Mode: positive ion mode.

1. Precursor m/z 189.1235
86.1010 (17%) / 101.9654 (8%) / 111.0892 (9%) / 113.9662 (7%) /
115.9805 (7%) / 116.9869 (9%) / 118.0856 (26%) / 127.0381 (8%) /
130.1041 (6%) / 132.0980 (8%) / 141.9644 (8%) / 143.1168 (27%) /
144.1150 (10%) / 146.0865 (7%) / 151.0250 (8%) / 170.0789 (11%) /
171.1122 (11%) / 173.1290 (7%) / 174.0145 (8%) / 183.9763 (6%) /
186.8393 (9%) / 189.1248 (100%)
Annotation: Ion C8H17N2O3+, likely [M+H]+ of C8H16N2O3; structure open. Observed at 28 s.

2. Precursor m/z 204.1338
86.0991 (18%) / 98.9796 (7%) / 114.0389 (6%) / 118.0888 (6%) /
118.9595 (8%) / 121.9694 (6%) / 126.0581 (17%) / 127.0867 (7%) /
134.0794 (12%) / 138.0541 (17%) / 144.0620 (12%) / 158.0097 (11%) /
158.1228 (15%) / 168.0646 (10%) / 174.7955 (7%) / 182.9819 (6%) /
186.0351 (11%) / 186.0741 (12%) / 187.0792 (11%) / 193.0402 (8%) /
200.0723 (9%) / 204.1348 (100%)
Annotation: Tentative composition C8H18N3O3+. This spectrum alone may not be enough to confirm it. Some main peaks are unassigned, so the spectrum may be mixed. Observed at 27 s.

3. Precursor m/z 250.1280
84.0450 (16%) <C4H6NO+> / 86.0996 (11%) / 104.0560 (9%) / 117.0211 (11%) /
118.0869 (32%) <C5H12NO2+> / 126.0550 (53%) <C6H8NO2+> / 127.0569 (11%) / 132.1022 (17%) <C6H14NO2+> /
136.0618 (87%) <C4H10NO4+> / 138.0535 (29%) / 140.0697 (11%) / 144.0661 (42%) <C6H10NO3+> /
168.0658 (12%) <C8H10NO3+> / 174.9878 (10%) / 186.0748 (67%) / 186.1158 (10%) /
197.0778 (11%) / 201.1274 (10%) / 204.0852 (100%) / 205.0921 (10%) /
232.1132 (19%) / 250.1302 (43%) <precursor>
Annotation: Composition C10H20NO6+; not identified further. This scan alone may not settle the call. (p = 0.98). Observed at 21 s.

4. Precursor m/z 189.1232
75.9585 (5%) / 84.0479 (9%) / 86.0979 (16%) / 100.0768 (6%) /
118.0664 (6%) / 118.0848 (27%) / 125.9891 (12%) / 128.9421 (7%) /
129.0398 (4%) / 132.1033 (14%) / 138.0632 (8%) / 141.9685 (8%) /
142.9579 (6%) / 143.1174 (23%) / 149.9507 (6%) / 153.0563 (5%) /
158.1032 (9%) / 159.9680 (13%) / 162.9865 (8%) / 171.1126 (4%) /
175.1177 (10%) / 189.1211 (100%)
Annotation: Precursor loses H2O to 171.1126, CH2O2 to 143.1174. Fragments with one fitting formula: 100.0768 C5H10NO+. No formula scored well. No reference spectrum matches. Observed at 22 s.

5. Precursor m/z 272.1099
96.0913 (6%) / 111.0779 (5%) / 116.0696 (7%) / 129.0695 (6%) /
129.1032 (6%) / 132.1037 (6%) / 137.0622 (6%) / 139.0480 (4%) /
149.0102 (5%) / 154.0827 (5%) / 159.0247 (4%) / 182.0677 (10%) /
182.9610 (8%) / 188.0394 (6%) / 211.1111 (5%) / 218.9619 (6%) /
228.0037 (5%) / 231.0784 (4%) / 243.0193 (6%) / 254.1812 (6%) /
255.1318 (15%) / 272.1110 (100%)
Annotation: Composition C10H19NNaO6+; not identified further. This ion alone may not settle the call. Observed at 26 s.

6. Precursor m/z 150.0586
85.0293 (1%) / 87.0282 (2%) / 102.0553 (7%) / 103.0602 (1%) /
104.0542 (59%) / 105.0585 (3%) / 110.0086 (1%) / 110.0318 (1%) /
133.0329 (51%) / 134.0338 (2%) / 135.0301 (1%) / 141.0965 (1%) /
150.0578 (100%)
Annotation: Composition C5H12NO2S+; not identified further. This scan alone may not settle the call. Observed at 20 s.

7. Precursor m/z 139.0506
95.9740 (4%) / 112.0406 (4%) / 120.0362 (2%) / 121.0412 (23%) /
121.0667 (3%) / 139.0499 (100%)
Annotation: Composition C6H7N2O2+; not identified further. This scan alone may not settle the call. Observed at 22 s.

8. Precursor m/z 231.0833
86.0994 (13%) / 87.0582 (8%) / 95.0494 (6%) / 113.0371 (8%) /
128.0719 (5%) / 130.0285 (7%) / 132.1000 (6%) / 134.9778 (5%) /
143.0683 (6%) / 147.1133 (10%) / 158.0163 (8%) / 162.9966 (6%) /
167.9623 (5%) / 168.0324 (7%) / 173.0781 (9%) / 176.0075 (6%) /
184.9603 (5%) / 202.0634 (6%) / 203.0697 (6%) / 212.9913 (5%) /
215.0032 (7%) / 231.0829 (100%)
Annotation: No formula scored well. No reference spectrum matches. Observed at 25 s.

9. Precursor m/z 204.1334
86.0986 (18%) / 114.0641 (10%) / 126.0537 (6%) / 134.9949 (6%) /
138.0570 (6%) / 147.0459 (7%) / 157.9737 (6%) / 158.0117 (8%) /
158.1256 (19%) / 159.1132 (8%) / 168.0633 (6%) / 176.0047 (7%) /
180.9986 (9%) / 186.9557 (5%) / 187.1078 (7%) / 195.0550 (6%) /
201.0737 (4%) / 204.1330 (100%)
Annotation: Precursor loses NH3 to 187.1078, CH3NO to 159.1132. No formula scored well. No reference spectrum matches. Observed at 31 s.

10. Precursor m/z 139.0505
93.0468 (2%) / 116.9850 (3%) / 120.9965 (3%) / 121.0405 (25%) <C6H5N2O+> /
121.0641 (3%) / 121.9600 (2%) / 122.0403 (3%) / 123.0399 (2%) /
139.0502 (100%) <precursor>
Annotation: Ion C6H7N2O2+, likely [M+H]+ of C6H6N2O2; structure open. This scan alone may not settle the call. (p = 0.93). Observed at 22 s.
Ranked candidates for C6H6N2O2 [M+H]+: Urocanic acid, O=C(O)C=Cc1cnc[nH]1 0.32; not listed 0.68

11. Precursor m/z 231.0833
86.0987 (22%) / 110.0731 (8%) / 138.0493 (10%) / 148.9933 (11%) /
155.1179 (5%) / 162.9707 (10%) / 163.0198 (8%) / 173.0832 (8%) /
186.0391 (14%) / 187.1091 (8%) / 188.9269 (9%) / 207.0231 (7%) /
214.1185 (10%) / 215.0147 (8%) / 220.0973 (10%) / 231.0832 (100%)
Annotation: Tentative composition C8H16NaO6+. This ion alone may not settle the call. Observed at 29 s.

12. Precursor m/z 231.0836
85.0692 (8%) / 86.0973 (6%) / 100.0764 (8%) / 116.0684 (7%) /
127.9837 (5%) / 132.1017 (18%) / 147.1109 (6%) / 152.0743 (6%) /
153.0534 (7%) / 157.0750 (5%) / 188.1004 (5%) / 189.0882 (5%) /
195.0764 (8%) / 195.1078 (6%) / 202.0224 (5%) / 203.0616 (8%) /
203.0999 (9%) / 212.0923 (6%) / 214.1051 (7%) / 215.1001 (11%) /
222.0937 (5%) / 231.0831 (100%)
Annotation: Precursor loses HCl to 195.1078. No formula scored well. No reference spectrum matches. Observed at 28 s.

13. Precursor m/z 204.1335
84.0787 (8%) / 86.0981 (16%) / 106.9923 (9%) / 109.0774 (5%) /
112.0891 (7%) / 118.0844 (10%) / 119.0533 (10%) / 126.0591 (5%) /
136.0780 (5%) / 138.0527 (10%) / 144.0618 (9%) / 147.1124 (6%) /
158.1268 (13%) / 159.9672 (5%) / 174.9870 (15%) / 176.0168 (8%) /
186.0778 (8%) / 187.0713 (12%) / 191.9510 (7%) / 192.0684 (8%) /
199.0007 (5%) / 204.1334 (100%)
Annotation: Tentative composition C8H18N3O3+. This spectrum alone may not be enough to confirm it. Observed at 27 s.

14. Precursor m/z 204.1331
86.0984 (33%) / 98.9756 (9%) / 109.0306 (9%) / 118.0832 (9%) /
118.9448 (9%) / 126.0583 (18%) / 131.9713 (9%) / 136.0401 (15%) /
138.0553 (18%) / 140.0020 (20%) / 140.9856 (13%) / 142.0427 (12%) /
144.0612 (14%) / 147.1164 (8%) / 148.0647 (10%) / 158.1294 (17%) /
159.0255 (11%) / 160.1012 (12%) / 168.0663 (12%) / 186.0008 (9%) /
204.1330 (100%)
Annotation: Precursor loses CH2O2 to 158.1294. No formula scored well. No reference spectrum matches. Observed at 29 s.

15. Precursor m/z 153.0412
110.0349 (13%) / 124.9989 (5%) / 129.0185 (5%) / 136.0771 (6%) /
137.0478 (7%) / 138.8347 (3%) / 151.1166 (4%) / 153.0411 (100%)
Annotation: Tentative composition C5H5N4O2+. This scan alone may not settle the call. Observed at 30 s.

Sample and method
Sample origin: Mus musculus
Acquired on: maXis
Preparation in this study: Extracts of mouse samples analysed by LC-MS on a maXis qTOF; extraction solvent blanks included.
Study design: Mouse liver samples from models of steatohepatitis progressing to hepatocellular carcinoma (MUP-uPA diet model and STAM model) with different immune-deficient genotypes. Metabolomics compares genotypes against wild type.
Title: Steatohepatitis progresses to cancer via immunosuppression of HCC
